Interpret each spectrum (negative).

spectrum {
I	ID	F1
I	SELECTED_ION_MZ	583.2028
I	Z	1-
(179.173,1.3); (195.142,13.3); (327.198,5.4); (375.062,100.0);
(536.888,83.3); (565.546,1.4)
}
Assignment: Ion formula probably C27H35O14-. This scan alone may not settle the call. Some main peaks are unassigned, so the spectrum may be mixed. tR 38.2 min. Collision energy 35.

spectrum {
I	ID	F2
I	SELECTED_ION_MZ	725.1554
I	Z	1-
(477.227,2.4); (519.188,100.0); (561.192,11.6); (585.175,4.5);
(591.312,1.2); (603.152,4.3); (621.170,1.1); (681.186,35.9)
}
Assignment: Composition C31H33O20-; not identified further. This scan alone may not settle the call. tR 38.2 min. Collision energy 35.

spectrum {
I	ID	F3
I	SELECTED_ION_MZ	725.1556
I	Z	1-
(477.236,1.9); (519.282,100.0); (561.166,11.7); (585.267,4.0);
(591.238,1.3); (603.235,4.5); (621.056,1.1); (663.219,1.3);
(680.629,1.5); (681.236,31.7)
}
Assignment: Composition C31H33O20-; not identified further. This scan alone may not settle the call. Some main peaks are unassigned, so the spectrum may be mixed. tR 38.1 min. Collision energy 35.

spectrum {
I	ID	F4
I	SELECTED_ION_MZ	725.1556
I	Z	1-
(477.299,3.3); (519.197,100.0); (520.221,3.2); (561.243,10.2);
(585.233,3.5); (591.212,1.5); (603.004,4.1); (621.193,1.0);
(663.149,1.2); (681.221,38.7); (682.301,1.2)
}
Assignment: Composition C31H33O20-; not identified further. This scan alone may not settle the call. Some main peaks are unassigned, so the spectrum may be mixed. tR 38.1 min. Collision energy 35.

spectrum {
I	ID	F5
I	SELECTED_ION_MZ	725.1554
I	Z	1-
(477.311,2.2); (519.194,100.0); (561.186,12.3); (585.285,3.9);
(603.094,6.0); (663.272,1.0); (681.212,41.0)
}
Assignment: Composition C31H33O20-; not identified further. This scan alone may not settle the call. Some main peaks are unassigned, so the spectrum may be mixed. tR 38.2 min. Collision energy 35.

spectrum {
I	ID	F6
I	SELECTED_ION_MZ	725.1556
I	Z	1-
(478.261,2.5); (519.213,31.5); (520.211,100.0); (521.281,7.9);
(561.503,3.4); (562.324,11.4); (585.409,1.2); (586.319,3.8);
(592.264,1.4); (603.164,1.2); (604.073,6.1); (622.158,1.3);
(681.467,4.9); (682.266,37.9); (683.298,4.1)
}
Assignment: Likely formula C31H34O20 ([M-H]-, ion C31H33O20-). This scan alone may not settle the call. Confidence 0.90. tR 38.1 min. Collision energy 35.

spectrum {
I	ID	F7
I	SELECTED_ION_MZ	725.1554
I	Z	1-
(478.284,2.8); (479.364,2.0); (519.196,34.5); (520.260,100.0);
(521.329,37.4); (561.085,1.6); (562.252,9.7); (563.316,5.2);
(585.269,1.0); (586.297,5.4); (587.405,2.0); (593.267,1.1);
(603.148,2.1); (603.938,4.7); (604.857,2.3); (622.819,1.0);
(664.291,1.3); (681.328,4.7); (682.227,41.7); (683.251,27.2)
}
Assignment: Ion formula probably C31H33O20-. This scan alone may not settle the call. Some main peaks are unassigned, so the spectrum may be mixed. tR 38.2 min. Collision energy 35.

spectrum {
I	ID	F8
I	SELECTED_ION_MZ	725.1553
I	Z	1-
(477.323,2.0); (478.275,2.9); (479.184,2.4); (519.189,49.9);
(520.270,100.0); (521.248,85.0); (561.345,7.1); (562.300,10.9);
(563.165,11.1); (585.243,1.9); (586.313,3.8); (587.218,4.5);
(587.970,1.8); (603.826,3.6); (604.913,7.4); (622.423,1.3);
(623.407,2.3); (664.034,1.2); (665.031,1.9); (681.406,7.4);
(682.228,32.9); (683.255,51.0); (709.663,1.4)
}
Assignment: Composition C31H33O20-; not identified further. This scan alone may not settle the call. Some main peaks are unassigned, so the spectrum may be mixed. tR 38.1 min. Collision energy 35.

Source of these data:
Listed for the study as a whole: Petroselinum crispum, blank sample
Mass spectrometer: LTQ-FT (Thermo Fisher Scientific)
Sample: cultivar: Paramount; tissue: shoot; treatment: cultivation shelf grown
Dataset: LC-MS analysis of parsley
